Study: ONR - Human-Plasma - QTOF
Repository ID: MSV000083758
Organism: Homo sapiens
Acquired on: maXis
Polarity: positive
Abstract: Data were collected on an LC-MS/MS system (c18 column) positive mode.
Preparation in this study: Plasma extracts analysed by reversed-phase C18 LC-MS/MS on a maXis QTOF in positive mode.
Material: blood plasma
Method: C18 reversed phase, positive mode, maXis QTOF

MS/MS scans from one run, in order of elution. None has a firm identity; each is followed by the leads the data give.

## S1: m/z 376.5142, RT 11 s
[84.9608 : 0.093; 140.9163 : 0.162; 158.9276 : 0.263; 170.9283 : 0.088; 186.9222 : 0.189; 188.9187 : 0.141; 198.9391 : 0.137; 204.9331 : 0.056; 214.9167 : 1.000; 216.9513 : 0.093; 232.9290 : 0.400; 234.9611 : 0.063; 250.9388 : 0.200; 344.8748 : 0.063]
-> Reads as inorganic or metal-containing ion.

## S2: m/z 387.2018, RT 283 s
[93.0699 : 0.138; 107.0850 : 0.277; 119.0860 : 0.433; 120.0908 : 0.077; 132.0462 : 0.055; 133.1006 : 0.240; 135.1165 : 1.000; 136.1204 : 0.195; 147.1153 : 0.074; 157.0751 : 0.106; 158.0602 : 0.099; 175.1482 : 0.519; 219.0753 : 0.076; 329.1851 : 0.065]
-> C19H31O8+; most likely C19H30O8 as [M+H]+. No structure assigned.
Peak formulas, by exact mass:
- 175.1482 = C13H19+
- 135.1165 = C10H15+
- 133.1006 = C10H13+
- 119.0860 = C9H11+
- 107.0850 = C8H11+
- 93.0699 = C7H9+

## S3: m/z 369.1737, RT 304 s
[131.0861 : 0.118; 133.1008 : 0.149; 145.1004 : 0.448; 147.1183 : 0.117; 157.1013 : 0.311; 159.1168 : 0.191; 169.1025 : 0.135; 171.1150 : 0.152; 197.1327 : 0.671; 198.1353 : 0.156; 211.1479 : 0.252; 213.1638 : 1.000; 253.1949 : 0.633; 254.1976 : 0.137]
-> Likely dehydroepiandrosterone sulfate, CC12CCC3C(CC=C4CC(OS(=O)(=O)O)CCC43C)C1CCC2=O or a close isomer (C19H28O5S, [M+H]+). Class: Steroids and steroid derivatives.
Possible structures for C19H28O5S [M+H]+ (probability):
- 0.43 dehydroepiandrosterone sulfate, CC12CCC3C(CC=C4CC(OS(=O)(=O)O)CCC43C)C1CCC2=O
- 0.16 CC1CC2C(CC=C3CC(OS(=O)(=O)O)CCC32C)C2CCC(=O)C12
- 0.03 CC12CCC3C(CC=C4CC(OSOOO)CCC43C)C1CCC2=O
- 0.38 not listed
Peak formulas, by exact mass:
- 213.1638 = C16H21+ loss of C3H8O5S
- 211.1479 = C16H19+ loss of C3H10O5S
- 197.1327 = C15H17+ loss of C4H12O5S
- 159.1168 = C12H15+
- 157.1013 = C12H13+
- 145.1004 = C11H13+
- 133.1008 = C10H13+
- 131.0861 = C10H11+

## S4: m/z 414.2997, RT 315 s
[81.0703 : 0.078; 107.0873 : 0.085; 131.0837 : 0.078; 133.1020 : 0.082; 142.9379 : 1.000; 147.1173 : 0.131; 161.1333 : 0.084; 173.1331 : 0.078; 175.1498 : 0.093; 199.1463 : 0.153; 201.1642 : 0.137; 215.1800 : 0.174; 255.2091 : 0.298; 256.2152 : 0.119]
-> The ion is C26H40NO3+. May be an in-source fragment. Much of the strong signal is not assigned to this ion.

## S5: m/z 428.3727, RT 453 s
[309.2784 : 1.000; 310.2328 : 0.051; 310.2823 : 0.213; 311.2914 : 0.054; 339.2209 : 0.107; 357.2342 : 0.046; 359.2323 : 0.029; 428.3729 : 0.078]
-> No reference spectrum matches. Candidate ion formulas, none certain: C25H50NO4+, score 0.20.

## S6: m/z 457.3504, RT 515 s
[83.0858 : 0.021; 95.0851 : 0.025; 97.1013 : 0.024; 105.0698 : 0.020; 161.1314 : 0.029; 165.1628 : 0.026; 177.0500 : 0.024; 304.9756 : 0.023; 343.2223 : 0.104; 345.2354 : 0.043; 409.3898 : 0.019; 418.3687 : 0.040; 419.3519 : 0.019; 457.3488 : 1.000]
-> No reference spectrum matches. No formula scored well. Fragments with one fitting formula: 105.0698 C8H9+, 97.1013 C7H13+, 95.0851 C7H11+, 83.0858 C6H11+.

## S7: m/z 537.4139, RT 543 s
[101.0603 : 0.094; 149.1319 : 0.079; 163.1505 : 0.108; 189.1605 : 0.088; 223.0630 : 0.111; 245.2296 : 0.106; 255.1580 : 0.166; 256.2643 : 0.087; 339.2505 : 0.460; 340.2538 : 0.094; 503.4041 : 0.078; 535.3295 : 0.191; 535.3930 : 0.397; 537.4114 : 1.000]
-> Best ion formula, uncertain: C32H57O6+. This scan alone may not settle the call.

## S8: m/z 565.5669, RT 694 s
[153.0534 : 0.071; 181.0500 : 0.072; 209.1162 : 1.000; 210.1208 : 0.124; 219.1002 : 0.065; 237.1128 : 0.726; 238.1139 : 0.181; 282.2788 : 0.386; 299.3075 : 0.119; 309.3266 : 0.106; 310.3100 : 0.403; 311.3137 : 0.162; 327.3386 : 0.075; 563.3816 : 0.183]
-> Best ion formula, uncertain: C36H73N2O2+. The call may need more than this one scan.

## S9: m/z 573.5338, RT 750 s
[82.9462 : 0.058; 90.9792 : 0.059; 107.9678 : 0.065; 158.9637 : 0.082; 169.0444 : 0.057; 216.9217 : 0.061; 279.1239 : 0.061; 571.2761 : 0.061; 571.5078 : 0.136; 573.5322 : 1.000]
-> Reads as inorganic or metal-containing ion.

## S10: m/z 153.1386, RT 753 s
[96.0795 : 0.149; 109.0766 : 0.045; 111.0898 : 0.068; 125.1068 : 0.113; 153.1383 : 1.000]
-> The ion is C9H17N2+. This scan alone may not settle the call.

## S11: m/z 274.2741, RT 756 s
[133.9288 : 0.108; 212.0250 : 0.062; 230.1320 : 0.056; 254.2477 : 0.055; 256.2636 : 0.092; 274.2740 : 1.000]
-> C16H36NO2+; most likely C16H35NO2 as [M+H]+. No structure assigned.
